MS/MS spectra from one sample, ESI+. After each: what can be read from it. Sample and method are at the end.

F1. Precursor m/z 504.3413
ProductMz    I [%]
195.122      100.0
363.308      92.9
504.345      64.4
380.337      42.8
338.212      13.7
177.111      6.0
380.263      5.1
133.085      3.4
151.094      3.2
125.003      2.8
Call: Best ion formula, uncertain: C24H52NNaO6P+. This scan alone may not settle the call. tR 1.8 min.

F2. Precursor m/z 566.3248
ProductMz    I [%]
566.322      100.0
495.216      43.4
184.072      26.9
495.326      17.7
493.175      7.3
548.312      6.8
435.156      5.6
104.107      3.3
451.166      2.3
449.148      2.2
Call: Best ion formula, uncertain: C28H50NNaO7P+. This scan alone may not settle the call. tR 1.0 min.

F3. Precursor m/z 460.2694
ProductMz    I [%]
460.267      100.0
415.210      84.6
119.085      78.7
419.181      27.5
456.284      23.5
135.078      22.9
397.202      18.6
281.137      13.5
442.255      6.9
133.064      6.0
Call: Losses from the precursor: C2H7N to 415.210. Fragments with one fitting formula: 119.085 C9H11+. No formula scored well. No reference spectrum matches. tR 1.1 min.

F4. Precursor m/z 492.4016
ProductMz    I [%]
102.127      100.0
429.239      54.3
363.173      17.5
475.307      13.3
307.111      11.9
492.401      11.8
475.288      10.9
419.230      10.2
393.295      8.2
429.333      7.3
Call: Best ion formula, uncertain: C30H54NO4+. This scan alone may not settle the call. tR 3.6 min.

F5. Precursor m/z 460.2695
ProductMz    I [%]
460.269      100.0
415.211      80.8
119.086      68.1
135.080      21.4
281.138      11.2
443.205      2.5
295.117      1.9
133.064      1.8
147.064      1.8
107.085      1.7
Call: Best ion formula, uncertain: C26H38NO6+. Estimated probability 0.59. tR 0.7 min.
Peak formulas, by exact mass: 119.086 C9H11+; 135.080 C9H11O+; 281.138 C15H21O5+; 415.211 C24H31O6+ (C2H7N lost); 460.269 precursor

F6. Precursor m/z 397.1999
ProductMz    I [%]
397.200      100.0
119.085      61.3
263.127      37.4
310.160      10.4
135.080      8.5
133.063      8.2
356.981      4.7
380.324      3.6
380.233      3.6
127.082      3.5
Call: Best ion formula, uncertain: C24H29O5+. This spectrum alone may not be enough to confirm it. Estimated probability 0.54. tR 3.1 min.
Peak formulas, by exact mass: 119.085 C9H11+; 135.080 C9H11O+; 263.127 C15H19O4+; 397.200 precursor

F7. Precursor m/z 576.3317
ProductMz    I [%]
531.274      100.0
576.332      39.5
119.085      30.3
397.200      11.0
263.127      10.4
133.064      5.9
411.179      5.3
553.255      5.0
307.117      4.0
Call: Losses from the precursor: C2H7N to 531.274. Fragments with one fitting formula: 119.085 C9H11+. Formula candidates: C35H46NO6+ 0.17. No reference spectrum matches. tR 2.8 min.

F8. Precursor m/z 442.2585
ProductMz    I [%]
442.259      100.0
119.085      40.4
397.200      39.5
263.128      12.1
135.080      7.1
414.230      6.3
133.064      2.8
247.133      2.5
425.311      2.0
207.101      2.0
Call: Best ion formula, uncertain: C26H36NO5+. Estimated probability 0.56. tR 0.9 min.
Peak formulas, by exact mass: 119.085 C9H11+; 133.064 C9H9O+; 135.080 C9H11O+; 207.101 C12H15O3+; 247.133 C15H19O3+; 263.128 C15H19O4+; 397.200 C24H29O5+ (C2H7N lost); 442.259 precursor

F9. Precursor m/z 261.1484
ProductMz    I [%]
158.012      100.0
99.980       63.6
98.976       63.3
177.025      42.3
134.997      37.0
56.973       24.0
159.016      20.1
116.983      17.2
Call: The ion is C16H21O3+. Another ion of the same compound would help confirm this. tR 3.8 min.

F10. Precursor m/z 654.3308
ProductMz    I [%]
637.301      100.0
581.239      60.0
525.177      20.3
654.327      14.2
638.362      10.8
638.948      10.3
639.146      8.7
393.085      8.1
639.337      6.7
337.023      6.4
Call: Tentatively CC(C)(C)c1ccc(OP2(=O)OCC3(CO2)COP(=O)(Oc2ccc(C(C)(C)C)cc2C(C)(C)C)OC3)c(C(C)(C)C)c1 (C33H50O8P2, [M+NH4]+). Estimated probability 0.62. tR 2.6 min.
Peak formulas, by exact mass: 393.085 C15H23O8P2+; 525.177 C25H35O8P2+; 581.239 C29H43O8P2+ (C4H11N lost); 637.301 C33H51O8P2+ (NH3 lost); 654.327 precursor
Chance of each structure for C33H50O8P2 [M+NH4]+: CC(C)(C)c1ccc(OP2(=O)OCC3(CO2)COP(=O)(Oc2ccc(C(C)(C)C)cc2C(C)(C)C)OC3)c(C(C)(C)C)c1 (0.62); not listed (0.38)

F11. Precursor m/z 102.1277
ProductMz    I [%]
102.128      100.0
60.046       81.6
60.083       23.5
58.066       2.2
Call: Best ion formula, uncertain: C6H16N+. tR 3.4 min.

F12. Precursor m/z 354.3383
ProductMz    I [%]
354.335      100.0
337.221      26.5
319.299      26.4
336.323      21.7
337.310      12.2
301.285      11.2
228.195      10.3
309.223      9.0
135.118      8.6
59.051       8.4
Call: The ion is C22H44NO2+. This scan alone may not settle the call. tR 2.6 min.

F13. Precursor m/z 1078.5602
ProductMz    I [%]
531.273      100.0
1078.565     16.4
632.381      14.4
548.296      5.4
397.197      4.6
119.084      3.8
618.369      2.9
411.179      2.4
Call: Best ion formula, uncertain: C66H80NO12+. Another ion of the same compound would help confirm this. Much of the strong signal is not assigned to this ion. tR 3.1 min.

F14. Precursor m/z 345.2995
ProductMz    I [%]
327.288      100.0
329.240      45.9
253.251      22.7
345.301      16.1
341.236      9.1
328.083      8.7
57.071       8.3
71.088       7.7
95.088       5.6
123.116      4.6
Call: A weak lead: MG 17:0, C20H40O4, [M+H]+. Estimated probability 0.62. tR 3.2 min.
Peak formulas, by exact mass: 57.071 C4H9+; 123.116 C9H15+; 253.251 C17H33O+ (C3H8O3 lost); 327.288 C20H39O3+ (H2O lost); 345.301 precursor

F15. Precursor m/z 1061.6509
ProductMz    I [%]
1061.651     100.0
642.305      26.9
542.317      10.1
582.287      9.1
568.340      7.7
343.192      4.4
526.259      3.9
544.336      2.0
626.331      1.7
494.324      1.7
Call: A weak lead: LPC 18:2, C26H50NO7P, [2M+Na]+. Another ion of the same compound would help confirm this. Estimated probability 0.54. tR 1.2 min.

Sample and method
Organism: Mus musculus
Preparation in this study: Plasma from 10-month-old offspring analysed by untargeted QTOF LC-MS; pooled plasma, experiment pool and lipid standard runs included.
Treatment: maternal Western high-fat diet, no BPA
Time: 10 months
Material: plasma
Title: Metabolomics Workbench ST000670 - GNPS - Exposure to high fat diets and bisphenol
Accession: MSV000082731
